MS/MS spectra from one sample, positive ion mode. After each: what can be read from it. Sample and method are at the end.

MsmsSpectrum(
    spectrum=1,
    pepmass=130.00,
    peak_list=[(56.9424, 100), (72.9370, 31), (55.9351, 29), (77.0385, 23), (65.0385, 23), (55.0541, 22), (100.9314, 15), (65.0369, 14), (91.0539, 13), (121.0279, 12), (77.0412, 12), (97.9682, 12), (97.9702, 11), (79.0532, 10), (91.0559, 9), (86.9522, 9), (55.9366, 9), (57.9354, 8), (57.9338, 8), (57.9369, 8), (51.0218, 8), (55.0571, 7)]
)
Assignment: Likely inorganic or metal-containing ion. This scan alone may not settle the call. Retention time: 831 s.

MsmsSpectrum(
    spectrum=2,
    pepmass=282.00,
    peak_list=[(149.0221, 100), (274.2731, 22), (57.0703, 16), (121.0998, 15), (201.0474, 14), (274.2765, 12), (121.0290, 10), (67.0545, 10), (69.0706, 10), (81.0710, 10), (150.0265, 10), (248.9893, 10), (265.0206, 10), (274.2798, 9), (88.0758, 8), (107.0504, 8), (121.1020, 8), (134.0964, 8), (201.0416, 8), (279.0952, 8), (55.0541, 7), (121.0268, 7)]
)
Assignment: Low-mass fragments fit 67.0545 C5H7+, 57.0703 C4H9+, 55.0541 C4H7+. No confident formula. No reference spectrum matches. Retention time: 831 s.

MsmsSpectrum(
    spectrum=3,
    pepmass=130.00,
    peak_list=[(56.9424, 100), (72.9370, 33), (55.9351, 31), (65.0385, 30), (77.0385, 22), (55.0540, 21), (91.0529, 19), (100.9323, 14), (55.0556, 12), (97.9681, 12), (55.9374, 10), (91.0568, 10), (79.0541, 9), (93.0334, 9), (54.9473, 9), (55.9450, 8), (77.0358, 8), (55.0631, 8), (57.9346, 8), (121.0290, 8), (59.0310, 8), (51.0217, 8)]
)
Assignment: Likely inorganic or metal-containing ion. This scan alone may not settle the call. Retention time: 831 s.

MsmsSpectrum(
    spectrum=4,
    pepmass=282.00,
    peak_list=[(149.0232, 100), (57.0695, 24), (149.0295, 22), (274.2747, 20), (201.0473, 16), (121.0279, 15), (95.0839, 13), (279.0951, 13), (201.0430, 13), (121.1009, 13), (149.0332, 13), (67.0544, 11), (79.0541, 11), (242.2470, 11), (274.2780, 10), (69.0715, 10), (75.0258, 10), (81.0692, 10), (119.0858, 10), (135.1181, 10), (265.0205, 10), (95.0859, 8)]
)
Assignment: Low-mass fragments fit 79.0541 C6H7+, 67.0544 C5H7+, 57.0695 C4H9+. No confident formula. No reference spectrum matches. Retention time: 832 s.

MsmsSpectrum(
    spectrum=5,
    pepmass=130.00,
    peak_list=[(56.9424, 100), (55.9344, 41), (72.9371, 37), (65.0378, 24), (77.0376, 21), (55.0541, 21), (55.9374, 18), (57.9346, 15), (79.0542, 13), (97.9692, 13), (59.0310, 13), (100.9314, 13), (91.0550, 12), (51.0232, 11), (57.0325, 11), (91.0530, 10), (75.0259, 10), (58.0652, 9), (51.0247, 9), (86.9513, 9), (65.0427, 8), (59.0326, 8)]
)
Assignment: Likely inorganic or metal-containing ion. This scan alone may not settle the call. Retention time: 832 s.

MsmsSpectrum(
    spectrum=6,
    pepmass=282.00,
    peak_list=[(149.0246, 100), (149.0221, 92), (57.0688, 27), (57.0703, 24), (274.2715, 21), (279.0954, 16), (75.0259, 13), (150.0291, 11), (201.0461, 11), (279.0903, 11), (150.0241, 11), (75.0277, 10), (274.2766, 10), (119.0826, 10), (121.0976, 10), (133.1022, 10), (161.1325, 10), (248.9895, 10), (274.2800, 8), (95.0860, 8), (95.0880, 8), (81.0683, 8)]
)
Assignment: Low-mass fragments fit 57.0703 C4H9+. No confident formula. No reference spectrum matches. Retention time: 832 s.

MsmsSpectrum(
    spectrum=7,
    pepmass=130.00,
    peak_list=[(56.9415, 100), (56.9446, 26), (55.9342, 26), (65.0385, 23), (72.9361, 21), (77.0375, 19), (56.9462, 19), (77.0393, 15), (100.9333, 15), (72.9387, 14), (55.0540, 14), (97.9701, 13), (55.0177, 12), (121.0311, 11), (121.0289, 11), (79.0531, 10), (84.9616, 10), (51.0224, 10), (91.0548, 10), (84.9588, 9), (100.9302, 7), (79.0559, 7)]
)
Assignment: Likely inorganic or metal-containing ion. This scan alone may not settle the call. Retention time: 833 s.

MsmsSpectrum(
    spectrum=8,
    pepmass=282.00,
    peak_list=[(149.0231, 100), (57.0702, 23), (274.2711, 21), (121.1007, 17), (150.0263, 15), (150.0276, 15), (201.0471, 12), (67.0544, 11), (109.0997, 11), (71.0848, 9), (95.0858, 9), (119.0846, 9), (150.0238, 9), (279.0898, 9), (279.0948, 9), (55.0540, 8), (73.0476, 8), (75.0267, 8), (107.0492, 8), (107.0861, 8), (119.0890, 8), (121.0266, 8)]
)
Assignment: Low-mass fragments fit 67.0544 C5H7+, 57.0702 C4H9+, 55.0540 C4H7+. No confident formula. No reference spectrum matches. Retention time: 833 s.

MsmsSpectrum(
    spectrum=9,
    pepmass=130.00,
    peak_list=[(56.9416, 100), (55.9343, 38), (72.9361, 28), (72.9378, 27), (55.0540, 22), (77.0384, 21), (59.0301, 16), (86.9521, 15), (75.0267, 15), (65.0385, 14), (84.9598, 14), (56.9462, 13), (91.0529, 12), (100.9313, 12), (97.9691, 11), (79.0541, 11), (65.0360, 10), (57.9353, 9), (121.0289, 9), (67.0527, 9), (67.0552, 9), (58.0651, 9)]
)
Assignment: Likely inorganic or metal-containing ion. This scan alone may not settle the call. Retention time: 833 s.

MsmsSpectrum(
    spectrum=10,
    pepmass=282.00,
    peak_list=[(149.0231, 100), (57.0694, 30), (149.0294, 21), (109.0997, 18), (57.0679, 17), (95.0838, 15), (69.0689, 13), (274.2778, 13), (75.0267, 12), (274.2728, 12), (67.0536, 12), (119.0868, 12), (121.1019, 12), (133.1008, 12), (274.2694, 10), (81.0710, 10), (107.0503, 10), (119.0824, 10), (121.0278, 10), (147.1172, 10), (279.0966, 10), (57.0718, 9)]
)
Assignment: Low-mass fragments fit 57.0694 C4H9+. No confident formula. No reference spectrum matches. Retention time: 833 s.

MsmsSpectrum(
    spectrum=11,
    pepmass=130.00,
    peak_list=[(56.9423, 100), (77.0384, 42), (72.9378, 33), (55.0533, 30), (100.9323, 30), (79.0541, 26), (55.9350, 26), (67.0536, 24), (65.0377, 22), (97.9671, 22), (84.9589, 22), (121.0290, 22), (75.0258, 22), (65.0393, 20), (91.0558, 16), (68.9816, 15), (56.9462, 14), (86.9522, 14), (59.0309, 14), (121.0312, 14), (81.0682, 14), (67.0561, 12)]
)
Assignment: Likely inorganic or metal-containing ion. This scan alone may not settle the call. Retention time: 834 s.

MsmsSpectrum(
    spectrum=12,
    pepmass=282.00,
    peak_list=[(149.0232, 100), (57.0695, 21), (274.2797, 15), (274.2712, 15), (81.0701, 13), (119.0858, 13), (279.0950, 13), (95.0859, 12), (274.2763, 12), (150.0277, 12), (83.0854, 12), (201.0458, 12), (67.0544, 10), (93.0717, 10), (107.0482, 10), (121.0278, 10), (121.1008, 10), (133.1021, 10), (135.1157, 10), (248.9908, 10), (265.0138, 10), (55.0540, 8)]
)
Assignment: Low-mass fragments fit 81.0701 C6H9+, 67.0544 C5H7+, 57.0695 C4H9+, 55.0540 C4H7+. No confident formula. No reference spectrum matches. Retention time: 834 s.

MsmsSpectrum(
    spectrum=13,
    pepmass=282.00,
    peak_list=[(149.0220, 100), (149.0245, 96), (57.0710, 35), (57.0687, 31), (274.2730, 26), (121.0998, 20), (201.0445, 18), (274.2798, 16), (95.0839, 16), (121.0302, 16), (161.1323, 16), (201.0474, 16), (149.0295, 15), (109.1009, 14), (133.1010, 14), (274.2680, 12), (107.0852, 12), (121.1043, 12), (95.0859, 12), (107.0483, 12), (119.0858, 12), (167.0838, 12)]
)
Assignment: No confident formula. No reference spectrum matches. Retention time: 834 s.

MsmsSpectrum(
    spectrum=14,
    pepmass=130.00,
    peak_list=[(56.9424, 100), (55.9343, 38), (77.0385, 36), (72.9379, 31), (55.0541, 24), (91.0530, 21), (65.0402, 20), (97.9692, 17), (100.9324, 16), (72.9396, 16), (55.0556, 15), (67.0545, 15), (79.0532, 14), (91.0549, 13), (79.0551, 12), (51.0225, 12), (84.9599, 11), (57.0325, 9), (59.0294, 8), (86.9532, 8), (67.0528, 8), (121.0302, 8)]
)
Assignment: Likely inorganic or metal-containing ion. This scan alone may not settle the call. Retention time: 835 s.

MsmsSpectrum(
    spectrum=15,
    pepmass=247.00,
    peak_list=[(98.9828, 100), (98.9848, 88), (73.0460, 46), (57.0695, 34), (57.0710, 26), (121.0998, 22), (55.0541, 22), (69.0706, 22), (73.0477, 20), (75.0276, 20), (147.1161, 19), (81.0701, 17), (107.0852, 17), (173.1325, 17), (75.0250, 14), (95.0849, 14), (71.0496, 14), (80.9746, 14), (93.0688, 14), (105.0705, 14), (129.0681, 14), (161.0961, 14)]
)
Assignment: Low-mass fragments fit 71.0496 C4H7O+, 55.0541 C4H7+. No confident formula. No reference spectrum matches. Retention time: 835 s.

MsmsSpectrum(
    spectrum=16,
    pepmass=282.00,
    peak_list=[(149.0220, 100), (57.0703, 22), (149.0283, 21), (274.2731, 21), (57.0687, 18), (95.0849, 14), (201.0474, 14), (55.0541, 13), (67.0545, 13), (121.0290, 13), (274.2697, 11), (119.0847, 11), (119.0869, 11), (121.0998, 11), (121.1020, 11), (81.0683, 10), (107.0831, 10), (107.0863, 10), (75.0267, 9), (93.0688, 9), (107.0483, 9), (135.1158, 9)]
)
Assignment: Low-mass fragments fit 67.0545 C5H7+, 57.0703 C4H9+, 55.0541 C4H7+. No confident formula. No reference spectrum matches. Retention time: 835 s.

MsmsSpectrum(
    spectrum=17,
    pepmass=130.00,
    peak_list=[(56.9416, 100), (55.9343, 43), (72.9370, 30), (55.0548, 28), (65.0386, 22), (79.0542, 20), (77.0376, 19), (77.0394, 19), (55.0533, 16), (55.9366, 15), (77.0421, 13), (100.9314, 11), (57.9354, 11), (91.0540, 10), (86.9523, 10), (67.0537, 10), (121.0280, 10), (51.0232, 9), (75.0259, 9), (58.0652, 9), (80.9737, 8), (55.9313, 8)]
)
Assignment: Likely inorganic or metal-containing ion. This scan alone may not settle the call. Retention time: 836 s.

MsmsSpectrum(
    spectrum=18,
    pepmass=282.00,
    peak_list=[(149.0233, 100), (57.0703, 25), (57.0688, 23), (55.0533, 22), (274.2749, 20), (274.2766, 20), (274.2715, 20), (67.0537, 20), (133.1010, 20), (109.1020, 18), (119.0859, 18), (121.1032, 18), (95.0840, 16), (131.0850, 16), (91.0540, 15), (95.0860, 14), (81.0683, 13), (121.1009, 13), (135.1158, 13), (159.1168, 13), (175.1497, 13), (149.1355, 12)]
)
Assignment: Low-mass fragments fit 57.0703 C4H9+. No confident formula. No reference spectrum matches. Retention time: 836 s.

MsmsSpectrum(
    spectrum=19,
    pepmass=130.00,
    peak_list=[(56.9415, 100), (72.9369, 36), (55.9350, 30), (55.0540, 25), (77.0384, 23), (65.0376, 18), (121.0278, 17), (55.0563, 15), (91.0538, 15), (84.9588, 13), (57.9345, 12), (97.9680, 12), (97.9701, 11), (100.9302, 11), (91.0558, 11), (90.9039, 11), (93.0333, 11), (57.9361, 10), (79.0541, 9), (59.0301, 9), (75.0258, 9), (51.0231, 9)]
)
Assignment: Likely inorganic or metal-containing ion. This scan alone may not settle the call. Retention time: 836 s.

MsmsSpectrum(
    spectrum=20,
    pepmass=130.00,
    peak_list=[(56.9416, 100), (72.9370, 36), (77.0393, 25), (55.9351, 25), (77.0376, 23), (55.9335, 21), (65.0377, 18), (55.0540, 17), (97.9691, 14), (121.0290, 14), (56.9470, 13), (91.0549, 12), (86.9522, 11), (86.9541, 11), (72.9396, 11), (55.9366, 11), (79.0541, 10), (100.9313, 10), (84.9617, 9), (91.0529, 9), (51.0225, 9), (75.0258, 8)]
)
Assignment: Likely inorganic or metal-containing ion. This scan alone may not settle the call. Retention time: 837 s.

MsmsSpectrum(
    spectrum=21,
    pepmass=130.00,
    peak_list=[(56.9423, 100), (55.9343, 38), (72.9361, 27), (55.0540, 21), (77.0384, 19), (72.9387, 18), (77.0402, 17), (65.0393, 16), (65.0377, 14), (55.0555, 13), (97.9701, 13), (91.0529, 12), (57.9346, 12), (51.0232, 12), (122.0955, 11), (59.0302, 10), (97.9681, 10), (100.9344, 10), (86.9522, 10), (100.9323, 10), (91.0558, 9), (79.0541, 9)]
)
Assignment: Likely inorganic or metal-containing ion. This scan alone may not settle the call. Retention time: 837 s.

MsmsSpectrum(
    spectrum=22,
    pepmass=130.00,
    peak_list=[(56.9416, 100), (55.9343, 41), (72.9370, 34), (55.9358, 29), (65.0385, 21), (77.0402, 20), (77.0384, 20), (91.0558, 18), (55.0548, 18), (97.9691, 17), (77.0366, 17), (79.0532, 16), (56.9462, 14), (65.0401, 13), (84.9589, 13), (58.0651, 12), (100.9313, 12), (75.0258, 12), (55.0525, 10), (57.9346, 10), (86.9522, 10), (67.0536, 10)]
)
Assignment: Likely inorganic or metal-containing ion. This scan alone may not settle the call. Retention time: 838 s.

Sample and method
Run type: blank
Method: in-house method, reversed-phase LC-HRMS
Tags: Network
MassIVE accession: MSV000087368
